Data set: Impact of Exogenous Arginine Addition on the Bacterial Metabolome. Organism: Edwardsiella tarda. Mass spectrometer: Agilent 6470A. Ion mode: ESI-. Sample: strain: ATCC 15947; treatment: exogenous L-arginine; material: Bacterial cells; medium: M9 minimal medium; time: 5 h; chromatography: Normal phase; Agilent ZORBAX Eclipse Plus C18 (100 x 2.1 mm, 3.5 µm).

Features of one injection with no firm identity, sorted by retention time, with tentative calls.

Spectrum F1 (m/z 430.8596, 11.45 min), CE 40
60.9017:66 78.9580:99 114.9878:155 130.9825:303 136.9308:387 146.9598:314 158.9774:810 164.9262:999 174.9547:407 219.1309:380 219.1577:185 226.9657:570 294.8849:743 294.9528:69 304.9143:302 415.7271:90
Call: Reads as inorganic or metal-containing ion. The spectrum may be mixed.

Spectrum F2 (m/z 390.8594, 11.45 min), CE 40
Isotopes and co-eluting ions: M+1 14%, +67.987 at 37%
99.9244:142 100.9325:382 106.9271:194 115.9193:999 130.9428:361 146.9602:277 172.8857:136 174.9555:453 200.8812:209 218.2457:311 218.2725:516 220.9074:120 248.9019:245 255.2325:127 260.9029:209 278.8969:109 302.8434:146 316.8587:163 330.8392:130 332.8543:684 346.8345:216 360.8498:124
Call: Reads as inorganic or metal-containing ion.

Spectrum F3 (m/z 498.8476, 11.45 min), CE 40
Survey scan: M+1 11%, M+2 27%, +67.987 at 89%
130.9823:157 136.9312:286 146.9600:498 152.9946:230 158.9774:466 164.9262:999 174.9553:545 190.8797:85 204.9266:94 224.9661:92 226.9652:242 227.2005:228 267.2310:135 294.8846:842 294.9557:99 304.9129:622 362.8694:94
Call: Reads as inorganic or metal-containing ion.

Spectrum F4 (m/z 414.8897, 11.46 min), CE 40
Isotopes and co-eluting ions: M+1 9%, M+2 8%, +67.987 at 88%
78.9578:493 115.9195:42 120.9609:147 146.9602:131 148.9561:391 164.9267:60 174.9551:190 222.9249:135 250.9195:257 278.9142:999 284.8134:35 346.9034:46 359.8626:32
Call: Reads as inorganic or metal-containing ion.

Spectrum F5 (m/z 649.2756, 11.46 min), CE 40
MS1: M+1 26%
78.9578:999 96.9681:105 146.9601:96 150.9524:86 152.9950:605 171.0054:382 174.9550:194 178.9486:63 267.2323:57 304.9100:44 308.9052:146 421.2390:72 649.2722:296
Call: Ion formula probably C26H51O14P2-.
Peak assignments: m/z 78.9578 O3P- | m/z 96.9681 H2O4P- | m/z 152.9950 C3H6O5P- | m/z 171.0054 C3H8O6P- | m/z 174.9550 CH5O6P2- | m/z 267.2323 C17H31O2- | m/z 304.9100 C4H3O12P2- | m/z 308.9052 C3H3O13P2- | m/z 649.2722 C26H51O14P2- precursor

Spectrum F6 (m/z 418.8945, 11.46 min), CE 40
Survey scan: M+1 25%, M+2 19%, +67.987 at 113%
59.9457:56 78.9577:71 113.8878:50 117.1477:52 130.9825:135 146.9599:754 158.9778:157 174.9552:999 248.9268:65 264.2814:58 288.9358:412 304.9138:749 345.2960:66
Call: Reads as inorganic or metal-containing ion.

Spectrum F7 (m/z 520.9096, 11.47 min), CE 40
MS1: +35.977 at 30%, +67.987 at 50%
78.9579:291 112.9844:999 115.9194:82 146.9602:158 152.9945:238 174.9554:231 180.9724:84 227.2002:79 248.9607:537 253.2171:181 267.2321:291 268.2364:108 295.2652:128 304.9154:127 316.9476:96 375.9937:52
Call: Reads as inorganic or metal-containing ion.

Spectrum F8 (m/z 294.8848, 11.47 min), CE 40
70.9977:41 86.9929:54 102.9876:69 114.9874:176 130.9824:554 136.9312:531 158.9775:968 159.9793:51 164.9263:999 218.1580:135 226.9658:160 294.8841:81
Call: Reads as inorganic or metal-containing ion. The spectrum may be mixed.

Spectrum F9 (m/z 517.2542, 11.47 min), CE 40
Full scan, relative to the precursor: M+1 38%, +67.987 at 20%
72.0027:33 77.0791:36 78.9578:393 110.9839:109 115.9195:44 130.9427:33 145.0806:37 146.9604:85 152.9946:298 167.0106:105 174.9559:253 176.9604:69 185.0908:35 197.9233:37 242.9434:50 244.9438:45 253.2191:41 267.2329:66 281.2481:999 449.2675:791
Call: Tentatively the lipid LPG 17:1 (C23H45O9P, [M+Na-2H]-). This ion alone may not settle the call.
Peak assignments: m/z 78.9578 O3P- | m/z 267.2329 C17H31O2- | m/z 281.2481 C18H33O2-

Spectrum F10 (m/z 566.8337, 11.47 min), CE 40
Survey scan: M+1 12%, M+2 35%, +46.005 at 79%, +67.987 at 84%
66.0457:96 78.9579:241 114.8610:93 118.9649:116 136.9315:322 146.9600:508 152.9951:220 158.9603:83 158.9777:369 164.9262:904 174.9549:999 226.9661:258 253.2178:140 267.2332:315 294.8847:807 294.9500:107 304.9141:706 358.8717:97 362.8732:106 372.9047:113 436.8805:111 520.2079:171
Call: Reads as inorganic or metal-containing ion.

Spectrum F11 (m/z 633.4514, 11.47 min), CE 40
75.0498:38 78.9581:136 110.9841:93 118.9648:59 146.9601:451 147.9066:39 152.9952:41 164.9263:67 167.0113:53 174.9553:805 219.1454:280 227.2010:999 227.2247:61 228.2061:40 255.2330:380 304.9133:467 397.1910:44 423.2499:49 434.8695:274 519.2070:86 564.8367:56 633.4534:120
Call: [M-H]- of C34H67O8P; a weak lead is CCCCCCCCCCCCCCCC(=O)OCC(COP(=O)(O)OC)OC(=O)CCCCCCCCCCCCC or something close to it. Much of the strong signal is not assigned to this ion. The spectrum may be mixed.

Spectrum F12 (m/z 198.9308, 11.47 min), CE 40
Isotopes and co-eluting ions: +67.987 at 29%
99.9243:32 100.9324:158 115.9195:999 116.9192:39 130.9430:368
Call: Reads as inorganic or metal-containing ion.

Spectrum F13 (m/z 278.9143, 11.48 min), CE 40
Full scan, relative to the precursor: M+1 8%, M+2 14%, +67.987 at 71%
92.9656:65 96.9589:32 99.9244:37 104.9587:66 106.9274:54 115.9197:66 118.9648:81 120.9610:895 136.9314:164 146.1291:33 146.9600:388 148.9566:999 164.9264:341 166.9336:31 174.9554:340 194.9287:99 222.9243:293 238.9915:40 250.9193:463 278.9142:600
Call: Reads as inorganic or metal-containing ion.

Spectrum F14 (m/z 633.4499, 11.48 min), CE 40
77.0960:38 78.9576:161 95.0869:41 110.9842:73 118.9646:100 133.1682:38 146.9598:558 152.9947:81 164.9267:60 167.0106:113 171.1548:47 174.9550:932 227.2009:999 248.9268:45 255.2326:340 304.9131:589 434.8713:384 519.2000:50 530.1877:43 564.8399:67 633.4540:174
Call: [M-H]- of C34H67O8P; a weak lead is CCCCCCCCCCCCCCCC(=O)OCC(COP(=O)(O)OC)OC(=O)CCCCCCCCCCCCC or something close to it. Much of the strong signal is not assigned to this ion. The spectrum may be mixed.

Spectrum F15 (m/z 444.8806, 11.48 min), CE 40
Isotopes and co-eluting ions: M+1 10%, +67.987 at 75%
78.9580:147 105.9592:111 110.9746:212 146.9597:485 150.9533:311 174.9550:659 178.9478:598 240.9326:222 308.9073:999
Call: Reads as inorganic or metal-containing ion.
